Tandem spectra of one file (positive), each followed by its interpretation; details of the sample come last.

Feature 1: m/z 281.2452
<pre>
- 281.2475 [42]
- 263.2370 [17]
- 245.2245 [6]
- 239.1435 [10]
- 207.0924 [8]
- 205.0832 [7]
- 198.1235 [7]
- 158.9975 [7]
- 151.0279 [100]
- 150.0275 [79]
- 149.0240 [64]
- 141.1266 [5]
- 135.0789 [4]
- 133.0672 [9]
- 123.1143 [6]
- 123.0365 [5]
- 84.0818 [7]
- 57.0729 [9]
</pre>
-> Ion formula probably C18H33O2+. This scan alone may not settle the call. Much of the strong signal is not assigned to this ion. Observed at 64 s.

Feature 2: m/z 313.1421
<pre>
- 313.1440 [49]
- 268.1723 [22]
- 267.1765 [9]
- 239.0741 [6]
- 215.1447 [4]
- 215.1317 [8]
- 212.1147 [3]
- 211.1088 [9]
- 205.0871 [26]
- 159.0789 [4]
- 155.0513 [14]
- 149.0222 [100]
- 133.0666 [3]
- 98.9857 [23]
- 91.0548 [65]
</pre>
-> Ion formula C19H21O4+; adduct and structure open. This scan alone may not settle the call. Observed at 65 s.

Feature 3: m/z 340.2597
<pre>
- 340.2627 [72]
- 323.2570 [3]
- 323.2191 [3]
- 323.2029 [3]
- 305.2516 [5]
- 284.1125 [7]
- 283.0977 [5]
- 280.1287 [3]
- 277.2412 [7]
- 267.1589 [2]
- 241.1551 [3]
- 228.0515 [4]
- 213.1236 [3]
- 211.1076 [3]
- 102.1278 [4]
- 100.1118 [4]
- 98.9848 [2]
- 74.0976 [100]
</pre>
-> Small ions: 74.0976 C4H12N+. Formula candidates: C18H34N3O3+, score 0.21. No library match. Observed at 65 s.

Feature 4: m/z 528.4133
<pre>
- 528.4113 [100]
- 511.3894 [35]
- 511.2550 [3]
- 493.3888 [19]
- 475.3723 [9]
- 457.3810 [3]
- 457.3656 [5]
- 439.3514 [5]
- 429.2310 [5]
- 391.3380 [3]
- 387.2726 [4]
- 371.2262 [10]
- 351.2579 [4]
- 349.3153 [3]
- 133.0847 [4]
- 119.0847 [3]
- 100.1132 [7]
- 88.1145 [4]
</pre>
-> Ion formula C26H58NO9+; adduct and structure open. This scan alone may not settle the call. Observed at 66 s.

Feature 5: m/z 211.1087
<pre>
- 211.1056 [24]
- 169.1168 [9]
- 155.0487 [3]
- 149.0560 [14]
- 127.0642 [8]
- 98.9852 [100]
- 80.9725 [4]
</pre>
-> [M+H]+ of C8H19O4P; a weak lead is Di-n-butyl phosphate, CCCCOP(=O)(O)OCCCC or something close to it. Class: Organic phosphoric acids and derivatives. This scan alone may not settle the call. Estimated probability 0.55. Observed at 67 s.
Possible structures for C8H19O4P [M+H]+ (probability): Di-n-butyl phosphate, CCCCOP(=O)(O)OCCCC, p=0.38 | bis(2-methylpropyl) hydrogen phosphate, CC(C)COP(=O)(O)OCC(C)C, p=0.07 | something else, p=0.55
Annotated peaks: m/z 80.9725 H2O3P+ (C8H18O lost) | m/z 98.9852 H4O4P+ (C8H16 lost)

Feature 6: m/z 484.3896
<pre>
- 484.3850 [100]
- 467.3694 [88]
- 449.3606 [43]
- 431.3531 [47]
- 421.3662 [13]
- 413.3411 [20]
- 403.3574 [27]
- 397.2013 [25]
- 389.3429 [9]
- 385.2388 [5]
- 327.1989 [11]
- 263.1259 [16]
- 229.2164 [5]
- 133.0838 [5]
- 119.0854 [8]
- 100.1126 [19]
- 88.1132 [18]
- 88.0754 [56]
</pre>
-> Small ions: 119.0854 C9H11+, 100.1126 C6H14N+, 88.1132 C5H14N+, 88.0754 C4H10NO+. No formula scored well. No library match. Observed at 68 s.

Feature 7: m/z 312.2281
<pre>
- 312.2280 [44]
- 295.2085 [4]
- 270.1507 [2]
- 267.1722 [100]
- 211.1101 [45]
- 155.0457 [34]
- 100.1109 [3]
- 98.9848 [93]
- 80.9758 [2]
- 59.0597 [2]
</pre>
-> Ion formula probably C14H35NO4P+. Class: Organic phosphoric acids and derivatives. Estimated probability 0.72. Observed at 69 s.
Possible structures for C14H31O4P [M+NH4]+ (probability): dibutyl hexyl phosphate, CCCCCCOP(=O)(OCCCC)OCCCC, p=0.11 | butyl ethyl octyl phosphate, CCCCCCCCOP(=O)(OCC)OCCCC, p=0.04 | something else, p=0.85
Annotated peaks: m/z 98.9848 H4O4P+ | m/z 211.1101 C8H20O4P+ (C6H15N lost) | m/z 267.1722 C12H28O4P+ (C2H7N lost) | m/z 312.2280 precursor

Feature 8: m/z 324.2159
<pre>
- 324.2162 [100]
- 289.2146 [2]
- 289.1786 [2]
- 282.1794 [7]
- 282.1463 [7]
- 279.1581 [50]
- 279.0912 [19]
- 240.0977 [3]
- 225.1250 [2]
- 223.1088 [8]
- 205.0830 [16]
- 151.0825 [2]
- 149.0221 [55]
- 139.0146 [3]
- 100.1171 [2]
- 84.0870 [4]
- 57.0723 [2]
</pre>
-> Ion formula C18H30NO4+; adduct and structure open. This scan alone may not settle the call. Observed at 70 s.

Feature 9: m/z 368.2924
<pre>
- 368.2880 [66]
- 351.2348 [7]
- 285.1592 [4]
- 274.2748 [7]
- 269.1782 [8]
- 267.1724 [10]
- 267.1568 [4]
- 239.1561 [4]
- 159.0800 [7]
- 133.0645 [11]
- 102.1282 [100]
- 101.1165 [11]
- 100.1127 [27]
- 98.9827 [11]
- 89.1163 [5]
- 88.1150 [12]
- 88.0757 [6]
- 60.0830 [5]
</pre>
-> Small ions: 102.1282 C6H16N+, 100.1127 C6H14N+, 88.0757 C4H10NO+. Formula candidates: C25H38NO+, score 0.18. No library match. Observed at 70 s.

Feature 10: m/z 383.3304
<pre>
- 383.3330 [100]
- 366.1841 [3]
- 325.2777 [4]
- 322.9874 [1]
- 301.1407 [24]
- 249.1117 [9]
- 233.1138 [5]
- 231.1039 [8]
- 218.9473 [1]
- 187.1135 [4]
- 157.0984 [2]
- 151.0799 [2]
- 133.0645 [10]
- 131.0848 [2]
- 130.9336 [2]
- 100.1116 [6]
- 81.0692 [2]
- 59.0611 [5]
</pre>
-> Small ions: 100.1116 C6H14N+, 59.0611 C2H7N2+. No formula scored well. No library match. Observed at 70 s.

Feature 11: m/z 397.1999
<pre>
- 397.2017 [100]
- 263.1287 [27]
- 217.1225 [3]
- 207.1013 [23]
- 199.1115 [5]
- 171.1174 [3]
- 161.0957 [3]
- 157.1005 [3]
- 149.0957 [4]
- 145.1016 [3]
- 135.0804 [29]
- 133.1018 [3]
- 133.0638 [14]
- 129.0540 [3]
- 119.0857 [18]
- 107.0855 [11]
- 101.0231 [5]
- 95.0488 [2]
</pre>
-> Ion formula probably C24H29O5+. Estimated probability 0.58. Observed at 70 s.
Possible structures for C24H30O6 [M+H-H2O]+ (probability): Dimethyldibenzylidene sorbitol, Cc1ccc(C2OC3COC(c4ccc(C)c(C)c4)OC3C(C(O)CO)O2)cc1C, p=0.10 | Cc1cc(C)cc(C2OC3COC(c4cc(C)cc(C)c4)OC3C(C(O)CO)O2)c1, p=0.03 | something else, p=0.87
Annotated peaks: m/z 95.0488 C6H7O+ | m/z 101.0231 C4H5O3+ | m/z 107.0855 C8H11+ | m/z 119.0857 C9H11+ | m/z 129.0540 C6H9O3+ | m/z 133.0638 C9H9O+ | m/z 133.1018 C10H13+ | m/z 135.0804 C9H11O+ | m/z 145.1016 C11H13+ | m/z 149.0957 C10H13O+ | m/z 157.1005 C12H13+ | m/z 161.0957 C11H13O+ | m/z 171.1174 C13H15+ | m/z 199.1115 C14H15O+ (C10H14O4 lost) | m/z 207.1013 C12H15O3+ (C12H14O2 lost) | m/z 217.1225 C14H17O2+ (C10H12O3 lost) | m/z 263.1287 C15H19O4+ (C9H10O lost) | m/z 397.2017 precursor

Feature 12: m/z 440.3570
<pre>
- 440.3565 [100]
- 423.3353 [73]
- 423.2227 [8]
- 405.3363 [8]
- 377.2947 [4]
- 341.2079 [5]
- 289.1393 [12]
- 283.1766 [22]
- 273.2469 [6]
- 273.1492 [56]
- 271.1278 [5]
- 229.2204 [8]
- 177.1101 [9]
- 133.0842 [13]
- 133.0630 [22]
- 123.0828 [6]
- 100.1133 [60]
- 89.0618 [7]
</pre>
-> Ion formula probably C22H50NO7+. This scan alone may not settle the call. Observed at 70 s.

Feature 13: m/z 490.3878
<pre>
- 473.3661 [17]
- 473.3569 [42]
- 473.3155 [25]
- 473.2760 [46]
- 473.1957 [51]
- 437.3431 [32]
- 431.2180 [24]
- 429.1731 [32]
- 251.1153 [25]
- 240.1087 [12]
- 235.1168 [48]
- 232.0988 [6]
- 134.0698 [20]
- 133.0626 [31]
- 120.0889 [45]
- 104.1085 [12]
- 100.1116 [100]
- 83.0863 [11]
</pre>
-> Small ions: 100.1116 C6H14N+, 83.0863 C6H11+. No formula scored well. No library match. Observed at 70 s.

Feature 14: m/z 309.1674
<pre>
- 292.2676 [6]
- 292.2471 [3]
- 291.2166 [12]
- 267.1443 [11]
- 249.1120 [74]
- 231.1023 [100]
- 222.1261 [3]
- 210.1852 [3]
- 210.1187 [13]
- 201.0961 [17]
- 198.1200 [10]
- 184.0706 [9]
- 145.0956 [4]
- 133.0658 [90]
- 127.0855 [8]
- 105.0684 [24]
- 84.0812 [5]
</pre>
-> Ion formula probably C17H25O5+. This scan alone may not settle the call. Estimated probability 0.74. Observed at 72 s.
Annotated peaks: m/z 133.0658 C9H9O+ (C8H16O4 lost) | m/z 231.1023 C14H15O3+ (C3H10O2 lost) | m/z 249.1120 C14H17O4+ (C3H8O lost)

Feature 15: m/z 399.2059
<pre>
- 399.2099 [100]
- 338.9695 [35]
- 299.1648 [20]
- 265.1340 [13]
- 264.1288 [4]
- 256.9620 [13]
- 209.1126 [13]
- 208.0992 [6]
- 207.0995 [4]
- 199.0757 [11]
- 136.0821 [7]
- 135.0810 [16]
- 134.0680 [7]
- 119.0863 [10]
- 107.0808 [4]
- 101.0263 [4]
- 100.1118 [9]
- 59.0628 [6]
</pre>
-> Small ions: 119.0863 C9H11+, 107.0808 C3H11N2O2+, 100.1118 C6H14N+. No formula scored well. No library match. Observed at 72 s.

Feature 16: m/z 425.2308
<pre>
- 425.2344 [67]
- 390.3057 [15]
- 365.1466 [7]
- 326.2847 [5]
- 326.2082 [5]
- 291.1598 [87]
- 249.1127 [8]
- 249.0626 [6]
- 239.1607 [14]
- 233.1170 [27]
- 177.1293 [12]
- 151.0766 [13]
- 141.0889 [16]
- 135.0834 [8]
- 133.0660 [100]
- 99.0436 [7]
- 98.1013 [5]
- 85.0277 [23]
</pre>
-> Ion formula probably C26H33O5+. This scan alone may not settle the call. Estimated probability 0.61. Observed at 72 s.
Annotated peaks: m/z 85.0277 C4H5O2+ | m/z 99.0436 C5H7O2+ | m/z 133.0660 C9H9O+ | m/z 151.0766 C9H11O2+ | m/z 233.1170 C14H17O3+ (C12H16O2 lost) | m/z 249.1127 C14H17O4+ (C12H16O lost) | m/z 291.1598 C17H23O4+ (C9H10O lost) | m/z 425.2344 precursor

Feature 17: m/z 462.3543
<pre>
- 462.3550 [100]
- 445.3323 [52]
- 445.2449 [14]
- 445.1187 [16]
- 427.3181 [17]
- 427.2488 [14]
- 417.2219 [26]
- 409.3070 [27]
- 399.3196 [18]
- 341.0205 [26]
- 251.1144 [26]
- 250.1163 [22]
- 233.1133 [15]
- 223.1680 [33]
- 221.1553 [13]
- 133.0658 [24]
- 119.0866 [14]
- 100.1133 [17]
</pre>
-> Ion formula probably C28H48NO4+. This scan alone may not settle the call. Observed at 72 s.

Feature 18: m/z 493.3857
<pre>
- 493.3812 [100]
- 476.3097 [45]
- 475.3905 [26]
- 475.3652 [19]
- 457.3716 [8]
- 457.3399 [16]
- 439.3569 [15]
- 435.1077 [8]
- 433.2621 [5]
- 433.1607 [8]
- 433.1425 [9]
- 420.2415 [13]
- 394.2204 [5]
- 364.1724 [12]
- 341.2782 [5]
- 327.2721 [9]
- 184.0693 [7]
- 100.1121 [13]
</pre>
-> Precursor loses 3 H2O to 439.3569. Small ions: 100.1121 C6H14N+. No formula scored well. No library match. Observed at 73 s.

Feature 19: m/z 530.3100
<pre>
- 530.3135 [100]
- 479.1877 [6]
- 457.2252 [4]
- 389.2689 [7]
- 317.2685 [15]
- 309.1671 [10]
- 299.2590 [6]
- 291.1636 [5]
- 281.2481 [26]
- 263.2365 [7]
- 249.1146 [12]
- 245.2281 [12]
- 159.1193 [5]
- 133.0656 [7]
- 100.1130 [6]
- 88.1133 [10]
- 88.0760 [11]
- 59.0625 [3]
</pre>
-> Small ions: 100.1130 C6H14N+, 88.0760 C4H10NO+. No formula scored well. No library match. Observed at 73 s.

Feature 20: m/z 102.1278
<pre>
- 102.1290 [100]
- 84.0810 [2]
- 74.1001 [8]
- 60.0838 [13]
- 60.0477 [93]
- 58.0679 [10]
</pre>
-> Ion formula probably C6H16N+. Observed at 74 s.

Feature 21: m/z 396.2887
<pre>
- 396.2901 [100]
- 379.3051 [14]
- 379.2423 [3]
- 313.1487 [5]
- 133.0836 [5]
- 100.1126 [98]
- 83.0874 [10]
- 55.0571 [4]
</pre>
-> Small ions: 100.1126 C6H14N+. Formula candidates: C26H38NO2+, score 0.20; C19H43NO5P+, score 0.11. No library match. Observed at 75 s.

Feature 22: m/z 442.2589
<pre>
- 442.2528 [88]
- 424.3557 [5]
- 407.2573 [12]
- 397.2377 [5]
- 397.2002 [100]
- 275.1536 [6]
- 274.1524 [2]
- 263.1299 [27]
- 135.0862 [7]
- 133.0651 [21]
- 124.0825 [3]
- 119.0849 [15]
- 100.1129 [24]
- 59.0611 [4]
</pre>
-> Precursor loses C2H7N to 397.2002. Small ions: 100.1129 C6H14N+. No formula scored well. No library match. Observed at 75 s.

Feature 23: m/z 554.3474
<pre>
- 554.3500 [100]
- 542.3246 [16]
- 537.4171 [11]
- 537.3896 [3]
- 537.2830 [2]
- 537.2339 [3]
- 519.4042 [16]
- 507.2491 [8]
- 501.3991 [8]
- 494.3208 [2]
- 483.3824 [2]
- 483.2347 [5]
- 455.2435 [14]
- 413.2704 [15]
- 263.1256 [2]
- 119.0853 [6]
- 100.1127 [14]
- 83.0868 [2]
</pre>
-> Small ions: 119.0853 C9H11+, 100.1127 C6H14N+. No formula scored well. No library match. Observed at 75 s.

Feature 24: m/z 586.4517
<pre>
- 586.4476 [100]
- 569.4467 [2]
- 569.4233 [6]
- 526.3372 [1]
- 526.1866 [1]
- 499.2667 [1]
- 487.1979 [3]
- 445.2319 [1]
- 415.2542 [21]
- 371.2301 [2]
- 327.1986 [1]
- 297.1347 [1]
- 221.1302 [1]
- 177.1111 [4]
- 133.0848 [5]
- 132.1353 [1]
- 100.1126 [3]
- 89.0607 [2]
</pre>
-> Precursor loses NH3 to 569.4233. Small ions: 100.1126 C6H14N+, 89.0607 C4H9O2+. No formula scored well. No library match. Observed at 76 s.

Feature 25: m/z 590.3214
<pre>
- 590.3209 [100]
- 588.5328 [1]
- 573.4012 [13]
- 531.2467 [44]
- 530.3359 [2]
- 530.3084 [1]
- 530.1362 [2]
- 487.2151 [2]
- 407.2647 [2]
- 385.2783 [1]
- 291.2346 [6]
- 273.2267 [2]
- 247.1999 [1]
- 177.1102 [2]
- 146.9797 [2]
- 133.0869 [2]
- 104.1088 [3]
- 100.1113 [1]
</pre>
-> Likely the lipid LPC 22:6 (C30H50NO7P, [M+Na]+). Estimated probability 0.73. Observed at 77 s.
Annotated peaks: m/z 531.2467 C27H41NaO7P+ (C3H9N lost) | m/z 590.3209 precursor

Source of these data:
Organism or sample type: Homo sapiens
Sample metadata: method: reversed-phase LC-MS, positive mode, QTOF; material: plasma; treatment: peak exercise; clinical group: scleroderma, low risk of PAH
Title: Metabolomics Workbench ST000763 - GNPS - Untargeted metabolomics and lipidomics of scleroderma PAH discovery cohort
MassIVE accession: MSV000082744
